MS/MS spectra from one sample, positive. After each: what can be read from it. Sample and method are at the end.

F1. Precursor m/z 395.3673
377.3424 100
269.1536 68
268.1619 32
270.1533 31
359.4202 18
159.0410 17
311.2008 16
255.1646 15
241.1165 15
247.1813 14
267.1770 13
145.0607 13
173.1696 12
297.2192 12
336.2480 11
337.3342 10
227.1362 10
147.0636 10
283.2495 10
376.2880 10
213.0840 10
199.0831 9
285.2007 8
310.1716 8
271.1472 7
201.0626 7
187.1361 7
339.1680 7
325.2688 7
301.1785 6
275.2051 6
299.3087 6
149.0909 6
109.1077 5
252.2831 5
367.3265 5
Tentative composition C29H47+. This scan alone may not settle the call. Much of the strong signal is not assigned to this ion. RT 998 s.

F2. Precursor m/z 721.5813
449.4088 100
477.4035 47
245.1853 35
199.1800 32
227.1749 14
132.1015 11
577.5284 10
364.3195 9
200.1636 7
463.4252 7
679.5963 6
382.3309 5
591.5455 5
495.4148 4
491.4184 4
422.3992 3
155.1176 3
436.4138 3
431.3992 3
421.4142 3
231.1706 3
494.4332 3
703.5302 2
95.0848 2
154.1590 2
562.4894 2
Candidate ion formulas, none certain: C41H77N4O6+ 0.11. Low-mass fragments fit 132.1015 C6H14NO2+. RT 1000 s.

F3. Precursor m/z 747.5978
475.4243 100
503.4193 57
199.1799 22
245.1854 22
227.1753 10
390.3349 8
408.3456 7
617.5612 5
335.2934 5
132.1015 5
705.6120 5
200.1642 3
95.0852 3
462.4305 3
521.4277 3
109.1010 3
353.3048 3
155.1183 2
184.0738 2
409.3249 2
Candidate ion formulas, none certain: C43H79N4O6+ 0.12. RT 1004 s.

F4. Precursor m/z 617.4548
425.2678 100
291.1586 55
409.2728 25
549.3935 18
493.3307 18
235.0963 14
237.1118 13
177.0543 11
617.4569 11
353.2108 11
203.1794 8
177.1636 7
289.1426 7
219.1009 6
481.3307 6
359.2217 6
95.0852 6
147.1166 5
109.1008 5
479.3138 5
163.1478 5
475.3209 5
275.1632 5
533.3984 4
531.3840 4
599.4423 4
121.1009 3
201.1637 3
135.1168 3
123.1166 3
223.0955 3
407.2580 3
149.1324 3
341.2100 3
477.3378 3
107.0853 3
Candidate ion formulas, none certain: C41H61O4+ 0.89. The first would be C41H60O4 as [M+H]+. Assuming C41H61O4+: fragments: 549.3935 C36H53O4+, 533.3984 C36H53O3+, 531.3840 C36H51O3+, 493.3307 C32H45O4+, 481.3307 C31H45O4+, 479.3138 C31H43O4+, 475.3209 C32H43O3+, 425.2678 C27H37O4+, 409.2728 C27H37O3+, 359.2217 C22H31O4+, 353.2108 C23H29O3+, 291.1586 C17H23O4+, 289.1426 C17H21O4+, 275.1632 C17H23O3+, 237.1118 C13H17O4+, 235.0963 C13H15O4+, 219.1009 C13H15O3+, 203.1794 C15H23+, 177.1636 C13H21+, 177.0543 C10H9O3+, 163.1478 C12H19+, 147.1166 C11H15+, 109.1008 C8H13+, 95.0852 C7H11+. Neutral losses: C5H8 to 549.3935. RT 996 s.

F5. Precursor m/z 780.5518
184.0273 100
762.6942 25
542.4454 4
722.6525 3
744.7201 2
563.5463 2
Tentative composition C44H79NO8P+. Likely class: Glycerophospholipids. Estimated probability 0.86. RT 993 s.
Fragment ions: 184.0273: C8H9O3P+•

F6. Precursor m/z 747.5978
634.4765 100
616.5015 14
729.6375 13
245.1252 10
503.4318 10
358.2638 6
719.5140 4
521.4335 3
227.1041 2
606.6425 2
Candidate ion formulas, none certain: C41H84N2O7P+ 0.47. RT 1004 s.

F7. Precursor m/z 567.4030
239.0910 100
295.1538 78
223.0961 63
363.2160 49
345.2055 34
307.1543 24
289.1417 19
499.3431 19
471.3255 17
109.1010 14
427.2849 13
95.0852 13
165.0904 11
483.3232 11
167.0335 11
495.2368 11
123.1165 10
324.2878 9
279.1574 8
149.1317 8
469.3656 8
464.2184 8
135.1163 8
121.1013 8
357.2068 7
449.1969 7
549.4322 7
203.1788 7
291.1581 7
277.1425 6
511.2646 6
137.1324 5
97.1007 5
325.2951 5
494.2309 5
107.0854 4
Tentatively Furoadhyperforin B, CCC(C)C(=O)C12C(=O)C3=C(OC(C(C)(C)O)C3)C(CC=C(C)C)(CC(CC=C(C)C)C1(C)CCC=C(C)C)C2=O or a related isomer (C36H54O5, [M+H]+). Likely class: Prenol lipids. Estimated probability 0.52. RT 997 s.
Fragment ions: 95.0852: C7H11+ | 97.1007: C7H13+ | 107.0854: C8H11+ | 109.1010: C8H13+ | 121.1013: C9H13+ | 123.1165: C9H15+ | 135.1163: C10H15+ | 137.1324: C10H17+ | 149.1317: C11H17+ | 165.0904: C10H13O2+ | 167.0335: C8H7O4+ | 203.1788: C15H23+ | 223.0961: C12H15O4+ | 239.0910: C12H15O5+ | 277.1425: C16H21O4+ | 279.1574: C16H23O4+ | 289.1417: C17H21O4+ | 291.1581: C17H23O4+ | 295.1538: C16H23O5+ | 307.1543: C17H23O5+ | 345.2055: C21H29O4+ | 363.2160: C21H31O5+ | 427.2849: C27H39O4+ (C9H16O lost) | 469.3656: C31H49O3+ (C5H6O2 lost) | 471.3255: C33H43O2+ (C3H12O3 lost) | 483.3232: C34H43O2+ (C2H12O3 lost)

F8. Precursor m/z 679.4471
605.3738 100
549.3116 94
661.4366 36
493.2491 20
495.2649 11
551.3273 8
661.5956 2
Candidate ion formulas, none certain: C32H63N4O11+ 0.11. Neutral losses: H2O to 661.4366. RT 995 s.

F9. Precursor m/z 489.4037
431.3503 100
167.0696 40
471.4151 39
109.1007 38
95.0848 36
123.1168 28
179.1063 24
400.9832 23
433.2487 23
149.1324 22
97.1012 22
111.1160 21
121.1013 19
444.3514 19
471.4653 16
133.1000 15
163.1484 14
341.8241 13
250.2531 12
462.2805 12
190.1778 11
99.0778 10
Tentative composition C30H53N2O3+. This scan alone may not settle the call. Estimated probability 0.80. RT 988 s.
Fragment ions: 95.0848: C7H11+ | 97.1012: C7H13+ | 109.1007: C8H13+ | 111.1160: C8H15+ | 121.1013: C9H13+ | 123.1168: C9H15+ | 133.1000: C10H13+ | 149.1324: C11H17+ | 163.1484: C12H19+ | 167.0696: C9H11O3+ | 179.1063: C11H15O2+ | 250.2531: C17H32N+ | 431.3503: C28H47O3+ (C2H6N2 lost)

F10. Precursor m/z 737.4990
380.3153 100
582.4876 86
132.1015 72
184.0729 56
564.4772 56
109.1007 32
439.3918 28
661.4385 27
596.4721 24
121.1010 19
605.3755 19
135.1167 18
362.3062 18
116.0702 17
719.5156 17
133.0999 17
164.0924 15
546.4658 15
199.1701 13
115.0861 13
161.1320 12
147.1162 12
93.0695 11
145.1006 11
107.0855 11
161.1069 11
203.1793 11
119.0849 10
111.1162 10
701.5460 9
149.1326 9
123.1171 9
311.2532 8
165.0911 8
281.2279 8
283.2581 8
Low-mass fragments fit 165.0911 C10H13O2+, 164.0924 C7H10N5+, 161.1320 C12H17+, 161.1069 C10H13N2+, 149.1326 C11H17+, 147.1162 C11H15+, 145.1006 C11H13+, 135.1167 C10H15+, 132.1015 C6H14NO2+, 123.1171 C9H15+, 121.1010 C9H13+, 119.0849 C9H11+, 116.0702 C5H10NO2+, 115.0861 C5H11N2O+, 111.1162 C8H15+, 109.1007 C8H13+, 107.0855 C8H11+, 93.0695 C7H9+. RT 988 s.

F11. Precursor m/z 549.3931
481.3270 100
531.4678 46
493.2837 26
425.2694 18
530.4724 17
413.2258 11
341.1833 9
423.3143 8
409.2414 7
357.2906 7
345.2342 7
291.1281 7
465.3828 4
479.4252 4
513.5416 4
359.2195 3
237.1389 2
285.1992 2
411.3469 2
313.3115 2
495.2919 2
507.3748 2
Tentative composition C36H53O4+. This scan alone may not settle the call. RT 998 s.

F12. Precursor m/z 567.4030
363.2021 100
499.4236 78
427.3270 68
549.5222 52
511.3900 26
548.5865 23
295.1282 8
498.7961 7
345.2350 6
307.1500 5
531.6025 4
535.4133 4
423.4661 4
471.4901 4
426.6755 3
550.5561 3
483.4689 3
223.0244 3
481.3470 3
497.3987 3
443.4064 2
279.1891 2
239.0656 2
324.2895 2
Ion formula C36H55O5+; adduct and structure open. This scan alone may not settle the call. Much of the strong signal is not assigned to this ion. RT 997 s.

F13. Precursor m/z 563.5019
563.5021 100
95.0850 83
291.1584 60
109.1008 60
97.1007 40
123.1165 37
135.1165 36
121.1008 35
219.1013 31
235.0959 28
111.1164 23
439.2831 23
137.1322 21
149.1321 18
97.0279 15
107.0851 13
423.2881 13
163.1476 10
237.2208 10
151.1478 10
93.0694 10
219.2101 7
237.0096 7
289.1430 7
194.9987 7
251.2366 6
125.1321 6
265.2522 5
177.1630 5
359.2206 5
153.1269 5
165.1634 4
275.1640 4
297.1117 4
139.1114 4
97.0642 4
Tentative composition C36H67O4+. RT 1002 s.
Fragment ions: 93.0694: C7H9+ | 95.0850: C7H11+ | 97.0279: C5H5O2+ | 97.0642: C6H9O+ | 97.1007: C7H13+ | 107.0851: C8H11+ | 109.1008: C8H13+ | 111.1164: C8H15+ | 121.1008: C9H13+ | 123.1165: C9H15+ | 125.1321: C9H17+ | 135.1165: C10H15+ | 137.1322: C10H17+ | 139.1114: C9H15O+ | 149.1321: C11H17+ | 151.1478: C11H19+ | 153.1269: C10H17O+ | 163.1476: C12H19+ | 165.1634: C12H21+ | 177.1630: C13H21+ | 219.2101: C16H27+ | 237.2208: C16H29O+ | 251.2366: C17H31O+ | 265.2522: C18H33O+ | 563.5021: C36H67O4+ precursor

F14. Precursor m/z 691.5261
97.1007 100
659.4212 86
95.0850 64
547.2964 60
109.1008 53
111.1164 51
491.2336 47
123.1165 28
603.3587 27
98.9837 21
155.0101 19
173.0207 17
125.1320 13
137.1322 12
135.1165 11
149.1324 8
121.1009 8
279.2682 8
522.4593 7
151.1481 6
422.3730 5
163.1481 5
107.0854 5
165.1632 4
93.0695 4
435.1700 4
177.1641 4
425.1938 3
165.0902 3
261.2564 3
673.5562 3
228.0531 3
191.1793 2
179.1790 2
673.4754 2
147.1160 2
Low-mass fragments fit 163.1481 C12H19+, 151.1481 C11H19+, 149.1324 C11H17+, 137.1322 C10H17+, 135.1165 C10H15+, 125.1320 C9H17+, 123.1165 C9H15+, 121.1009 C9H13+, 111.1164 C8H15+, 109.1008 C8H13+, 107.0854 C8H11+, 97.1007 C7H13+, 95.0850 C7H11+. RT 994 s.

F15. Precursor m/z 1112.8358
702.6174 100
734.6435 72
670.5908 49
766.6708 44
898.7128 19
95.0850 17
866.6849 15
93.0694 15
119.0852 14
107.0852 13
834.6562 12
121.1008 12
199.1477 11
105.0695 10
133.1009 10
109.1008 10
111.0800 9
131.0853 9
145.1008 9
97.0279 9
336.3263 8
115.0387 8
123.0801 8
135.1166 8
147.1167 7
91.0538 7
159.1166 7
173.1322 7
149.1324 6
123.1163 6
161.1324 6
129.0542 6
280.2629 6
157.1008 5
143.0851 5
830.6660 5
Low-mass fragments fit 173.1322 C13H17+, 161.1324 C12H17+, 159.1166 C12H15+, 157.1008 C12H13+, 149.1324 C11H17+, 147.1167 C11H15+, 145.1008 C11H13+, 143.0851 C11H11+, 135.1166 C10H15+, 133.1009 C10H13+, 131.0853 C10H11+, 129.0542 C6H9O3+, 123.1163 C9H15+, 123.0801 C8H11O+, 121.1008 C9H13+, 119.0852 C9H11+, 115.0387 C5H7O3+, 111.0800 C7H11O+, 109.1008 C8H13+, 107.0852 C8H11+, 105.0695 C8H9+, 97.0279 C5H5O2+, 95.0850 C7H11+, 93.0694 C7H9+, 91.0538 C7H7+. RT 1000 s.

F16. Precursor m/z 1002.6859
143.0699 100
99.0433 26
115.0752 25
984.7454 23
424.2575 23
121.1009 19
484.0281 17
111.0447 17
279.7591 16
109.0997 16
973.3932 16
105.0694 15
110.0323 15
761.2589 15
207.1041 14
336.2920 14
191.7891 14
Low-mass fragments fit 143.0699 C7H11O3+, 121.1009 C9H13+, 115.0752 C6H11O2+, 105.0694 C8H9+. RT 1002 s.

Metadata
Source given for the study: soil microbial community
Acquired on: LTQ Orbitrap Velos Pro
Preparation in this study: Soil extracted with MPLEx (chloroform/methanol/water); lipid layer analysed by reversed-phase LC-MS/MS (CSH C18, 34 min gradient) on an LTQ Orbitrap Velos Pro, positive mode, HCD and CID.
Sample: time: 180 min after wet-up; treatment: rewetting with water to 19% gravimetric water; material: arid grassland soil; method: LC-MS/MS positive mode, reversed-phase lipidomics
Data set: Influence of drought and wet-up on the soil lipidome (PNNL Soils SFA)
